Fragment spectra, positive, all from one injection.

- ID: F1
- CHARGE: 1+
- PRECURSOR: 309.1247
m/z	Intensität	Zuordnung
91.0536	123
100.0386	220
104.0524	144
128.0524	2272	C6H10NS+
136.0753	1006	C8H10NO+ (piece *NC(=O)Cc1ccccc1)
146.0630	385
164.0525	163
174.0577	10000	C7H12NO2S+ (piece *CC1NC(C(=O)O)C(C)(C)S1)
177.1017	1613	C10H13N2O+
191.0844	152
192.0480	108
263.1204	2100	C14H19N2OS+ loss of CH2O2
291.1938	119
292.1000	215
292.1984	143
309.1257	6772	precursor
$$$$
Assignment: Likely benzylpenilloic acid, CC1(C)SC(CNC(=O)Cc2ccccc2)NC1C(=O)O (C15H20N2O3S, [M+H]+). Likely class: Carboxylic acids and derivatives. RT 182 s.
Ranked candidates for C15H20N2O3S [M+H]+: benzylpenilloic acid, CC1(C)SC(CNC(=O)Cc2ccccc2)NC1C(=O)O (78%); none of these (22%)

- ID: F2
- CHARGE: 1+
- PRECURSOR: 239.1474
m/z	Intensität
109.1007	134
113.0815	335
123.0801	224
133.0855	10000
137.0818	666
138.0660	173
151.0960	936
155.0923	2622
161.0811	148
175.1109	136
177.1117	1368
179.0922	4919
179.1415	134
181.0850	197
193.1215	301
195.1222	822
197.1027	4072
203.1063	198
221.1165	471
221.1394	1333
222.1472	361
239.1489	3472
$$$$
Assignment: Composition C10H23O6+; not identified further. A better scan would help confirm this. RT 184 s.

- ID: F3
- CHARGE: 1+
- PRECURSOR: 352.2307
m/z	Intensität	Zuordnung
97.0643	4339	C6H9O+
98.8561	816
99.0439	2346	C5H7O2+
101.0589	3384	C5H9O2+
107.0853	999	C8H11+
111.0797	2603	C7H11O+
113.0594	7165	C6H9O2+
123.0800	1809	C8H11O+
124.0822	1075
124.1093	1091
128.0782	1235
131.0699	4041	C6H11O3+
137.0453	1479
160.0423	5032
176.0708	1802	C10H10NO2+
180.2307	835
198.1476	1530
217.0623	2029
222.1485	1859	C13H20NO2+
330.3331	1197
334.2475	3396
335.2313	10000
$$$$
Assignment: Likely formula C16H30O7 ([M+NH4]+, ion C16H34NO7+). RT 188 s.

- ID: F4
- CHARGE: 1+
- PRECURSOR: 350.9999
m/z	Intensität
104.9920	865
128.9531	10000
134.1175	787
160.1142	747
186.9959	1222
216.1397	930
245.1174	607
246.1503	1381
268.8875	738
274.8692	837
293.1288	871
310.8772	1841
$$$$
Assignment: Likely salt cluster ion: C8H12O8Na5+. A better scan would help confirm this. RT 201 s.

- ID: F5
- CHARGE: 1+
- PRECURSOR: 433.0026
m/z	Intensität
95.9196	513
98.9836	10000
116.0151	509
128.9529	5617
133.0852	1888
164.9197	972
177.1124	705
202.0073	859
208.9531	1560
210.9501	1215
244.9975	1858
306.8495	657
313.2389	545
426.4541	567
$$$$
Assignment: Likely inorganic or metal-containing ion. RT 202 s.

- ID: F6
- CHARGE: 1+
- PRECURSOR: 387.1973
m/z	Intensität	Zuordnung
110.0128	495
123.0418	1107	C5H8NaO2+
128.9531	4736
137.0569	906	C6H10NaO2+
137.1246	550
164.9191	1224
181.0832	3008	C8H14NaO3+
183.0618	2742	C7H12NaO4+
195.0983	5059	C9H16NaO3+
197.0766	606
218.0004	499
234.9165	1565
235.7672	482
239.1239	954	C11H20NaO4+
248.1271	549
253.1400	1062	C12H22NaO4+
255.1190	2720	C11H20NaO5+
302.2188	469
306.8513	2135
313.1612	3271	C14H26NaO6+ loss of C3H6O2
333.3775	595
387.1979	10000	precursor
$$$$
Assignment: Likely formula C17H32O8 ([M+Na]+, ion C17H32NaO8+). A better scan would help confirm this. RT 204 s.

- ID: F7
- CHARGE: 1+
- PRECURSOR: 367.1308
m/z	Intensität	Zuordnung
90.0544	265
91.0537	286
114.0367	479	C5H8NS+
116.0701	485	C5H10NO2+
160.0423	10000	C6H10NO2S+ (piece *C1NC(C(=O)O)C(C)(C)S1)
172.0420	204
176.0700	560	C10H10NO2+
186.0581	117
200.0373	778	C8H10NO3S+
202.0309	118
203.0812	452	C11H11N2O2+
208.0964	779	C11H14NO3+ (piece *C(NC(=O)Cc1ccccc1)C(=O)OC)
217.0636	4553
220.0422	1619	C11H10NO2S+
232.0633	508	C9H14NO4S+ (piece *C(C(=O)OC)C1NC(C(=O)O)C(C)(C)S1)
234.0577	803	C12H12NO2S+
249.0903	121
317.0945	450	C16H17N2O3S+ loss of CH6O2
321.1243	122
335.1052	2632	C16H19N2O4S+ loss of CH4O
367.1325	412	precursor
$$$$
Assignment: Likely COC(=O)C(NC(=O)Cc1ccccc1)C1NC(C(=O)O)C(C)(C)S1 (C17H22N2O5S, [M+H]+). RT 209 s.
Ranked candidates for C17H22N2O5S [M+H]+: COC(=O)C(NC(=O)Cc1ccccc1)C1NC(C(=O)O)C(C)(C)S1 (72%); none of these (28%)

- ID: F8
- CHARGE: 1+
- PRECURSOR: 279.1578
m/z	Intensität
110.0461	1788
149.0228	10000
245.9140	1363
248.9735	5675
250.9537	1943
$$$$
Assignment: Likely formula C16H22O4 ([M+H]+, ion C16H23O4+). RT 215 s.

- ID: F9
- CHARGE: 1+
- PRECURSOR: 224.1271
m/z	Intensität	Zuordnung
93.0694	265	C7H9+
121.0643	525	C8H9O+
156.1597	59
165.0541	1731	C9H9O3+ loss of C3H9N
184.8888	186
206.1168	81	C12H16NO2+ loss of H2O
207.1492	120
209.0842	65
219.2387	59
224.1272	10000	precursor
$$$$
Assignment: Composition C12H18NO3+; not identified further. A better scan would help confirm this. RT 219 s.

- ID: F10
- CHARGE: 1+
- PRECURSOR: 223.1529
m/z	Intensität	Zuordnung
117.0541	174
117.0906	10000	C6H13O2+
133.0855	4304	C6H13O3+ loss of C4H10O2
135.1011	376
150.0910	125
161.1168	469	C8H17O3+ loss of C2H6O2
164.9572	148
177.1113	521	C8H17O4+ loss of C2H6O
179.1271	530	C8H19O4+ loss of C2H4O
195.1218	132
205.0852	154
206.1161	134
207.0321	148
223.1549	2357	precursor
$$$$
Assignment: [M+H]+ of C10H22O5; best candidate, uncertain: 3,6,9,12-Tetraoxatetradecan-1-ol, CCOCCOCCOCCOCCO. Likely class: Organooxygen compounds. RT 224 s.
Ranked candidates for C10H22O5 [M+H]+: 3,6,9,12-Tetraoxatetradecan-1-ol, CCOCCOCCOCCOCCO (68%); none of these (32%)

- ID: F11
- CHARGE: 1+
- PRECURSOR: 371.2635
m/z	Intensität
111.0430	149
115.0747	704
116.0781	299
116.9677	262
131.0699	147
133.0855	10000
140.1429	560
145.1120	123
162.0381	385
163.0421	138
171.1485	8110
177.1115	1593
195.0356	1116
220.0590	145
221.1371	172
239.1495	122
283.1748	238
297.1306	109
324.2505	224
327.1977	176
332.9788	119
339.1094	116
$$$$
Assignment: Low-mass fragments fit 171.1485 C9H19N2O+, 140.1429 C9H18N+, 133.0855 C6H13O3+. Formula: undetermined. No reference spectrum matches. RT 227 s.

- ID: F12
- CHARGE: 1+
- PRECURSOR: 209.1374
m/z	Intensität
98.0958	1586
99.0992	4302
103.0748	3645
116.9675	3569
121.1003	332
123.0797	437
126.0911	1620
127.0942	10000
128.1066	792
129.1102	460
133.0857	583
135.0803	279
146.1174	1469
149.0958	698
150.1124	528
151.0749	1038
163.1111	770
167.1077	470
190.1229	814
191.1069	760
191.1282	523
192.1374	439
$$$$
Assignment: Best ion formula, uncertain: C9H21O5+. RT 230 s.

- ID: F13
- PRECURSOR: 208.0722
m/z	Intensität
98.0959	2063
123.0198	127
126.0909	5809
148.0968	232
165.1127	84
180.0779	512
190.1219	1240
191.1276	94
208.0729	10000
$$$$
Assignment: Low-mass fragments fit 126.0909 C7H12NO+, 98.0959 C6H12N+. Tentative formulas, best first: C7H15NO4P+ (score 0.32, explains 76%). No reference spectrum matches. RT 236 s.

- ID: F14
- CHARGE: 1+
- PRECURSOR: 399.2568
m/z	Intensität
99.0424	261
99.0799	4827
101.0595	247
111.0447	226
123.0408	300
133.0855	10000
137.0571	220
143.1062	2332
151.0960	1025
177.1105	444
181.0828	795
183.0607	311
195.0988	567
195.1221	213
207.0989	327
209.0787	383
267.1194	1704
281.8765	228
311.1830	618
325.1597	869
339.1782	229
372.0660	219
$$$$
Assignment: Low-mass fragments fit 143.1062 C8H15O2+, 133.0855 C6H13O3+, 99.0799 C6H11O+. Formula: undetermined. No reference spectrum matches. RT 239 s.

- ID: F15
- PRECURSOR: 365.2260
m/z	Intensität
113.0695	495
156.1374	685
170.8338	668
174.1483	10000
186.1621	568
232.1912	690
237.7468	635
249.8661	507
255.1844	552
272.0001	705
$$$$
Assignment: Low-mass fragments fit 174.1483 C9H20NO2+. Tentative formulas, best first: C16H33N2O7+ (score 0.13, explains 39%). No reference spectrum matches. RT 240 s.

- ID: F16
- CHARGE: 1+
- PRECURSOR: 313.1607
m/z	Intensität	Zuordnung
95.0463	79
123.0412	665	C5H8NaO2+
137.0569	186
138.0646	588
140.1430	559
155.0679	82
181.0829	6274	C8H14NaO3+
183.0621	2422	C7H12NaO4+
195.0986	1002	C9H16NaO3+
237.1086	80
239.1252	293	C11H20NaO4+ loss of C3H6O2
253.1399	95
255.1198	836	C11H20NaO5+ loss of C3H6O
271.1657	150
281.1343	101
283.1148	191
313.1611	10000	precursor
$$$$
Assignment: Likely formula C14H26O6 ([M+Na]+, ion C14H26NaO6+). RT 245 s.

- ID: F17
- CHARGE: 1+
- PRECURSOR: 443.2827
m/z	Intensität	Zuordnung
99.0432	878	C5H7O2+
99.0799	3379	C6H11O+
123.0410	1165
133.0855	10000	C6H13O3+
143.1061	2598	C8H15O2+
151.0960	938	C6H15O4+
177.1119	1497	C8H17O4+
181.0834	1969
183.0619	611
187.1327	659	C10H19O3+
195.0986	898
195.1219	1355	C8H19O5+
237.1097	627
251.1256	930
253.1387	1289
255.1209	1012
295.1515	725
311.1451	1918
311.1825	1461
313.1607	831
369.1898	1860
383.2406	1434
$$$$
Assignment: Likely formula C20H42O10 ([M+H]+, ion C20H43O10+). Likely class: Organooxygen compounds. RT 249 s.
Ranked candidates for C20H42O10 [M+H]+: OCCOCCOCCOCCOCCCCOCCOCCOCCOCCO (19%); none of these (81%)

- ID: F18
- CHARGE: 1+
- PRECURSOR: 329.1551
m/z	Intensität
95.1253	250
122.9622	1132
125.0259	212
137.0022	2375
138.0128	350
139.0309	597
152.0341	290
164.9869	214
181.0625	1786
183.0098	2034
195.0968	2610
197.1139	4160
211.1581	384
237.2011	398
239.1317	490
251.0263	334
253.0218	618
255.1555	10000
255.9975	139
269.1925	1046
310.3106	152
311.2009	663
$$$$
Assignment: Neutral losses: C2H2O3 to 255.1555, C5H8O4 to 197.1139. Formula: undetermined. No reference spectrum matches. RT 261 s.

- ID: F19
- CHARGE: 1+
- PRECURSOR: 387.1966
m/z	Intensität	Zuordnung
123.0412	958	C5H8NaO2+
137.0569	844	C6H10NaO2+
138.0647	357
139.0726	421	C6H12NaO2+
181.0830	2664	C8H14NaO3+
183.0622	2559	C7H12NaO4+
195.0986	3689	C9H16NaO3+
197.0778	425	C8H14NaO4+
197.1144	773	C9H18NaO3+
237.1460	182	C12H22NaO3+
239.1246	613	C11H20NaO4+
253.1405	845	C12H22NaO4+
255.1196	2886	C11H20NaO5+
255.1561	1572	C12H24NaO4+
269.1715	209	C13H26NaO4+
295.1496	148	C14H24NaO5+ loss of C3H8O3
297.1302	158	C13H22NaO6+ loss of C4H10O2
313.1615	3264	C14H26NaO6+ loss of C3H6O2
313.1956	961
327.2132	969
357.1521	188	C15H26NaO8+ loss of C2H6
387.1990	10000	precursor
$$$$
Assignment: Likely formula C17H32O8 ([M+Na]+, ion C17H32NaO8+). RT 262 s.

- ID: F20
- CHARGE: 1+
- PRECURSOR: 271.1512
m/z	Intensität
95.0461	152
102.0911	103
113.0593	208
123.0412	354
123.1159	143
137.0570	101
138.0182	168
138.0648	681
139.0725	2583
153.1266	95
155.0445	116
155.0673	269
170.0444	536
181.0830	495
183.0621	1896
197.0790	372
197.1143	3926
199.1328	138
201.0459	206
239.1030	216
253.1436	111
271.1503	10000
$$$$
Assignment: Formula: undetermined. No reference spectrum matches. RT 265 s.

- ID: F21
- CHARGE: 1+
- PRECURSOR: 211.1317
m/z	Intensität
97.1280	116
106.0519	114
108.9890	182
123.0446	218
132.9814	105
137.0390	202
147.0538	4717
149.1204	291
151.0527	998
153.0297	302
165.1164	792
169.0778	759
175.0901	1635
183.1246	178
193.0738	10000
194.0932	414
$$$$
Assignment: Composition C12H19O3+; not identified further. A better scan would help confirm this. Much of the strong signal is not assigned to this ion. RT 272 s.

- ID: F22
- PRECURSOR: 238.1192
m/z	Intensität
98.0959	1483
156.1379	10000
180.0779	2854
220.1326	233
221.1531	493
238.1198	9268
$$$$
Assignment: Low-mass fragments fit 156.1379 C9H18NO+, 98.0959 C6H12N+. Formula: undetermined. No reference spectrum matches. RT 281 s.

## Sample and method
Organism: Homo sapiens
Instrument: LTQ Orbitrap Velos
Time: 24 hours
Method: lipidomics, positive mode
Treatment: MERS-CoV delta16 mutant infection
Material: Calu-3 2B4 cells
Study: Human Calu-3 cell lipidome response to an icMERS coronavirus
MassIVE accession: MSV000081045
